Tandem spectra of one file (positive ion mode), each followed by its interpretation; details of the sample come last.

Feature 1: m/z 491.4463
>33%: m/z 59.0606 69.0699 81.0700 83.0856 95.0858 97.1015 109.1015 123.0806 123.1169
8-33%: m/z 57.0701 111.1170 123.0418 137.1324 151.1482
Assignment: Tentative composition C32H59O3+. Elutes at 11.4 min.
Peak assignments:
57.0701 = C4H9+
69.0699 = C5H9+
81.0700 = C6H9+
83.0856 = C6H11+
95.0858 = C7H11+
97.1015 = C7H13+
109.1015 = C8H13+
111.1170 = C8H15+
137.1324 = C10H17+
151.1482 = C11H19+

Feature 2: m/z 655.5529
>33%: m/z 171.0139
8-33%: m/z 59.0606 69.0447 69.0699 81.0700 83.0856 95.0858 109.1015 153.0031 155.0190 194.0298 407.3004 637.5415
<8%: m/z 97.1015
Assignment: Losses from the precursor: H2O to 637.5415. Low-mass fragments fit 109.1015 C8H13+, 97.1015 C7H13+, 95.0858 C7H11+, 83.0856 C6H11+, 81.0700 C6H9+, 69.0699 C5H9+, 69.0447 C3H5N2+, 59.0606 C2H7N2+. Elutes at 11.4 min.

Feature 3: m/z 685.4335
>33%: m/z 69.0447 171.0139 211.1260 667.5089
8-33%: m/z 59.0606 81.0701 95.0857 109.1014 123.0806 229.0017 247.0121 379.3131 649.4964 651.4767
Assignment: Low-mass fragments fit 109.1014 C8H13+, 95.0857 C7H11+, 81.0701 C6H9+, 69.0447 C3H5N2+, 59.0606 C2H7N2+. Elutes at 11.4 min.

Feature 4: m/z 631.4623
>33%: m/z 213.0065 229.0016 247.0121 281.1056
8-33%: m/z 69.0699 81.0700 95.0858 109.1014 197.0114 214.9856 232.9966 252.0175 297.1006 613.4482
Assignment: Low-mass fragments fit 109.1014 C8H13+, 95.0858 C7H11+, 81.0700 C6H9+, 69.0699 C5H9+. Elutes at 11.5 min.

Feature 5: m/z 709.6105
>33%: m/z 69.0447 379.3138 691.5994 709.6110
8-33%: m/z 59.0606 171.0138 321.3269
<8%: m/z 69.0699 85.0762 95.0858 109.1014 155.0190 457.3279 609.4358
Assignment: Losses from the precursor: H2O to 691.5994. Low-mass fragments fit 85.0762 C4H9N2+, 69.0447 C3H5N2+, 59.0606 C2H7N2+. Elutes at 11.5 min.

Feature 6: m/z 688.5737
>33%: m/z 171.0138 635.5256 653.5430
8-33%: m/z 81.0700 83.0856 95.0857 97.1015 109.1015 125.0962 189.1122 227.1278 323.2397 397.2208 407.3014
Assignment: Low-mass fragments fit 125.0962 C8H13O+, 109.1015 C8H13+, 97.1015 C7H13+, 95.0857 C7H11+, 83.0856 C6H11+, 81.0700 C6H9+. Elutes at 11.5 min.

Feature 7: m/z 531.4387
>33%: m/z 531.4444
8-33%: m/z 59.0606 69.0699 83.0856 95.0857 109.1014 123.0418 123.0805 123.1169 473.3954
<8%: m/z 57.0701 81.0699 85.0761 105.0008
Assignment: Low-mass fragments fit 109.1014 C8H13+, 95.0857 C7H11+, 85.0761 C4H9N2+, 83.0856 C6H11+, 81.0699 C6H9+, 69.0699 C5H9+, 59.0606 C2H7N2+, 57.0701 C4H9+. Ranked ion formulas (unconfirmed): C30H63N2OS2+ 0.36. Elutes at 11.5 min.

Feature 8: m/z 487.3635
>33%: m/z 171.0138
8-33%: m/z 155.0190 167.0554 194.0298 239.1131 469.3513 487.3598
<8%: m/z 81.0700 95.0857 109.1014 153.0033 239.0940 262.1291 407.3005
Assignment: Low-mass fragments fit 109.1014 C8H13+, 95.0857 C7H11+, 81.0700 C6H9+. Elutes at 11.5 min.

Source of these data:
MS platform: Q Exactive
Run type: pooled QC
Method: positive mode, Q Exactive, MS2 DDA
Dataset: DOM LCMS Interlab Ring Trial - Lab 2
Tags: Interlab DOM LCMS ring trial
